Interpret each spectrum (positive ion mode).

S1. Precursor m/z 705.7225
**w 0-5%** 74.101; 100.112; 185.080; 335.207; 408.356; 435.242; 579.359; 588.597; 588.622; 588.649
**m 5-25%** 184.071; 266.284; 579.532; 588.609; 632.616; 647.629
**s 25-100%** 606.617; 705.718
Tentative formulas, best first: C46H93N2O2+, score 0.16. RT = 8.6 min

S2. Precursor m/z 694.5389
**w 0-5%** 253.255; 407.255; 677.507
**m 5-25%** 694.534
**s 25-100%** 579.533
Tentative composition C37H77NO8P+. A better scan would help confirm this. RT = 8.6 min

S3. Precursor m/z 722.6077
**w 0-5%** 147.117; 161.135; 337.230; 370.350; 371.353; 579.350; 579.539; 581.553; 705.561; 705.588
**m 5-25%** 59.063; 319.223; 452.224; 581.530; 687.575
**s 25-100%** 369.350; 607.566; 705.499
Likely the lipid CE 20:4;O2 (C47H76O4, [M+NH4]+). A better scan would help confirm this. RT = 8.7 min.
Annotated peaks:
- 369.350 C27H45+
- 581.530 C40H69O2+
- 581.553 C37H73O4+
- 607.566 C39H75O4+
- 687.575 C47H75O3+ loss of H2O + NH3

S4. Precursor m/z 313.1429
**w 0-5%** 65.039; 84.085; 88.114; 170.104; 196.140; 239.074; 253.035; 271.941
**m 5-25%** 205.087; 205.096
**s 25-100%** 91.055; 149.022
Tentative composition C19H21O4+. This spectrum alone may not be enough to confirm it. RT = 8.5 min

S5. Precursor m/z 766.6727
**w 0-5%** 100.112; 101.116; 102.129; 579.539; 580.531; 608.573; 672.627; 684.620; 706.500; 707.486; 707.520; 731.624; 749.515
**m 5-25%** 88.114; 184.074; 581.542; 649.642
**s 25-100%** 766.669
Small ions: 102.129 C6H16N+, 100.112 C6H14N+. RT = 8.7 min

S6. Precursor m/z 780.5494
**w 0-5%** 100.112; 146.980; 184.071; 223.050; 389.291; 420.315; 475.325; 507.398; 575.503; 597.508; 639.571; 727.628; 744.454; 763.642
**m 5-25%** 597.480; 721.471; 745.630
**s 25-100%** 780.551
Tentative composition C42H80NNaO8P+. This spectrum alone may not be enough to confirm it. RT = 8.5 min

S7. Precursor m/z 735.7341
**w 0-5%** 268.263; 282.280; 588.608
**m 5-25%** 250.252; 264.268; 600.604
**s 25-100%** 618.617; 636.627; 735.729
A weak lead: Cer 47:2;O2, C47H91NO3, [M+NH4]+. RT = 8.7 min.
Annotated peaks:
- 250.252 C17H32N+
- 264.268 C18H34N+
- 618.617 C41H80NO2+
- 636.627 C41H82NO3+ loss of C6H13N
- 735.729 C47H95N2O3+ (precursor)

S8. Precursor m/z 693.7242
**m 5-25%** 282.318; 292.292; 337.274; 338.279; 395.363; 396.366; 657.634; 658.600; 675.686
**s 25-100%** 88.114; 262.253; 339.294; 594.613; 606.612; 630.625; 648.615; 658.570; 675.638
Likely inorganic or metal-containing ion. A better scan would help confirm this. RT = 8.6 min

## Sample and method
Species: Homo sapiens
Clinical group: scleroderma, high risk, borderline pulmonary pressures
Material: plasma
Method: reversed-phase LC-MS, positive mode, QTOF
Treatment: rest
Title: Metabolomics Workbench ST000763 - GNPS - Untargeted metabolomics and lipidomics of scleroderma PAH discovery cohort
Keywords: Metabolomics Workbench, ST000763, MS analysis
